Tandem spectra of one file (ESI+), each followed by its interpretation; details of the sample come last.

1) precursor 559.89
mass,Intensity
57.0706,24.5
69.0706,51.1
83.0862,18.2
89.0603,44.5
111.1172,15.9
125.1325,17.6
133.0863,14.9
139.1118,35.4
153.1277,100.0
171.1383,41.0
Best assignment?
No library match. No formula scored well. By mass alone: 171.1383 C10H19O2+, 153.1277 C10H17O+, 125.1325 C9H17+, 111.1172 C8H15+, 89.0603 C4H9O2+, 83.0862 C6H11+, 69.0706 C5H9+, 57.0706 C4H9+. Retention time: 479 s.

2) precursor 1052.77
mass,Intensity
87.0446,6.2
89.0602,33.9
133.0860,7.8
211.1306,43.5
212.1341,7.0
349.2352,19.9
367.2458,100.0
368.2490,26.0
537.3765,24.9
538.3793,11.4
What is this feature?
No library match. No formula scored well. By mass alone: 89.0602 C4H9O2+, 87.0446 C4H7O2+. Retention time: 480 s.

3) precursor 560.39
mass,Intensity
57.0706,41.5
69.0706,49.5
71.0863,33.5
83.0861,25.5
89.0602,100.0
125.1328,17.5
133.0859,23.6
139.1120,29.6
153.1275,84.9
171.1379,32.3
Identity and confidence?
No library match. No formula scored well. By mass alone: 139.1120 C9H15O+, 125.1328 C9H17+, 89.0602 C4H9O2+, 83.0861 C6H11+, 71.0863 C5H11+, 69.0706 C5H9+, 57.0706 C4H9+. Retention time: 480 s.

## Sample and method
Source: Euphorbiaceae
Acquired on: Q-Exactive Plus
Study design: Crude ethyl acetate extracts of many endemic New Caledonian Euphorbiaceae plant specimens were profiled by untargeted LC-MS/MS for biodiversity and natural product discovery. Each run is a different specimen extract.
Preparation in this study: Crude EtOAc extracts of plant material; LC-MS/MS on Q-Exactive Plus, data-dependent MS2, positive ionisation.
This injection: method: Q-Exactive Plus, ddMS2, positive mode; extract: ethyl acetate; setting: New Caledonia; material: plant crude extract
Data set: New Caledonian Euphorbiaceae part2
Repository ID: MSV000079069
